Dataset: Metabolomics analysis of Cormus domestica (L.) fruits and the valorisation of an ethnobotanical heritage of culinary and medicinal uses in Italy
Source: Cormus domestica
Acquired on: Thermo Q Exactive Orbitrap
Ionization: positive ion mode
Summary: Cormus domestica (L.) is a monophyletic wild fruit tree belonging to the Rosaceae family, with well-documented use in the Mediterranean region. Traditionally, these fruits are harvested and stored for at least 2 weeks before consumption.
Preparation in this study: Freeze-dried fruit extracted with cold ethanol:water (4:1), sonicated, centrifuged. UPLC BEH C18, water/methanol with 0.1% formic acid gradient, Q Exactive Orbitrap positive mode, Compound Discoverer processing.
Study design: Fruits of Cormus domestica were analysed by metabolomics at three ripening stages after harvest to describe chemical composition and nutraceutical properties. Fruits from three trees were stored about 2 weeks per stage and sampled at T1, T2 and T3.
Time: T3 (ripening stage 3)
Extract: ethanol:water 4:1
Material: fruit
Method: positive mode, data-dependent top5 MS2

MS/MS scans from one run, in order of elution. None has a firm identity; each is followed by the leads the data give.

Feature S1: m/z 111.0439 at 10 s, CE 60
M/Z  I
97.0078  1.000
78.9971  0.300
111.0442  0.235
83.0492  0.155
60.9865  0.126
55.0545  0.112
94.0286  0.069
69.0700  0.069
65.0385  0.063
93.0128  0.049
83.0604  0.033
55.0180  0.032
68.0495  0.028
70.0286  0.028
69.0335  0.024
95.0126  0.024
Ion formula C6H7O2+; adduct and structure open. Possibly formed in the source. The spectrum may be mixed.

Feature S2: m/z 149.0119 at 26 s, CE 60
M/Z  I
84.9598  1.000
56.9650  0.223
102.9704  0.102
Probably not a sample metabolite as such: calcium adduct ion, CaC3H9O4+. (p = 0.96) The spectrum may be mixed.

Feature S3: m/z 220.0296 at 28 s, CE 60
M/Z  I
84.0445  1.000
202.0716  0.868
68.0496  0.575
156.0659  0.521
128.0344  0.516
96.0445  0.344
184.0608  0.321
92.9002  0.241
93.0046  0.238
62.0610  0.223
Small ions: 156.0659 C7H10NO3+.

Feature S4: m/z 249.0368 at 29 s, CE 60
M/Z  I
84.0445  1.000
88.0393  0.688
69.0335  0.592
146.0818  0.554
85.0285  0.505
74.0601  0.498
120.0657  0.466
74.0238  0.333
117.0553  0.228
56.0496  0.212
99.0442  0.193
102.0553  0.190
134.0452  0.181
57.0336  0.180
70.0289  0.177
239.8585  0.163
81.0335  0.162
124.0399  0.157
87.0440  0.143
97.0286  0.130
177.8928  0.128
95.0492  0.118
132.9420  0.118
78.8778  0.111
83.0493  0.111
Candidate ion formulas, none certain: C8H13N2O3S2+, score 0.16. Small ions: 120.0657 C4H10NO3+, 102.0553 C4H8NO2+, 99.0442 C5H7O2+, 97.0286 C5H5O2+, 95.0492 C6H7O+, 88.0393 C3H6NO2+, 87.0440 C4H7O2+, 85.0285 C4H5O2+, 84.0445 C4H6NO+, 83.0493 C5H7O+, 81.0335 C5H5O+, 74.0601 C3H8NO+, 74.0238 C2H4NO2+, 70.0289 C3H4NO+, 69.0335 C4H5O+, 57.0336 C3H5O+, 56.0496 C3H6N+.

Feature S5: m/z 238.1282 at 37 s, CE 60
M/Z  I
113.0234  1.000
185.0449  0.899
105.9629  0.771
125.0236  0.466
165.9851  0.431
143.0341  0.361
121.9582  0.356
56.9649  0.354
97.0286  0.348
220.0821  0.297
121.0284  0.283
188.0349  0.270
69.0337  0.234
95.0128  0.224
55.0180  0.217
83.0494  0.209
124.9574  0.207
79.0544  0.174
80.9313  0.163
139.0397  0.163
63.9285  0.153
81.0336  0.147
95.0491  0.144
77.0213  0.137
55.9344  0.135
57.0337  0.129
Best ion formula, uncertain: C9H20NO6+. This ion alone may not settle the call. Much of the strong signal is not assigned to this ion.

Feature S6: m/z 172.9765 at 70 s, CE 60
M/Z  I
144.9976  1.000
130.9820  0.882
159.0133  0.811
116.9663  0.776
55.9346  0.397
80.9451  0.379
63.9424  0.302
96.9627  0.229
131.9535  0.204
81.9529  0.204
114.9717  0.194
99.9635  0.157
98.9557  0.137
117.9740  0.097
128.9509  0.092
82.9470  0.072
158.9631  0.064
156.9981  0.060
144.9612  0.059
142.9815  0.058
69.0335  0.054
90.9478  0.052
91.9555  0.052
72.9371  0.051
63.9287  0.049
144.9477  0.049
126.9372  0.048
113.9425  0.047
Reads as inorganic or metal-containing ion. (p = 0.80) The spectrum may be mixed.

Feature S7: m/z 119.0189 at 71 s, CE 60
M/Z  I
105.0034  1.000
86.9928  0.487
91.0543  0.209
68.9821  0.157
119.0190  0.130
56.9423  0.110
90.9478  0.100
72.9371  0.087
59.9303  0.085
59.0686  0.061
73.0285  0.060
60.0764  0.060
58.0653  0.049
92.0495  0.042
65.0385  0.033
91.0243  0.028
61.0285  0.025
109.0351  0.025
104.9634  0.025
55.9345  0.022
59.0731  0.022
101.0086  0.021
Probably not a sample metabolite as such: magnesium adduct ion, MgC2H7O4+. (p = 0.82) The spectrum may be mixed.

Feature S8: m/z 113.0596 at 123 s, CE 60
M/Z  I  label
62.9291  1.000
113.0597  0.507  C6H9O2+ (precursor)
67.0543  0.496  C5H7+
95.0128  0.468
67.0179  0.409  C4H3O+
95.0493  0.294  C6H7O+
71.0492  0.236  C4H7O+
57.0337  0.193  C3H5O+
85.0647  0.176  C5H9O+
70.0288  0.157
85.0284  0.133  C4H5O2+
69.0334  0.109  C4H5O+
96.0081  0.097
81.0335  0.092  C5H5O+
53.0387  0.091  C4H5+
55.0180  0.085  C3H3O+
80.9396  0.067
55.0543  0.059  C4H7+
69.0449  0.058
65.0386  0.057  C5H5+
68.0130  0.056
67.0291  0.056
98.9503  0.055
95.0856  0.050
97.0076  0.045
71.0128  0.036
68.0495  0.035
53.0023  0.027
Ion C6H9O2+, likely [M+H]+ of C6H8O2; structure open. (p = 0.85) The spectrum may be mixed.
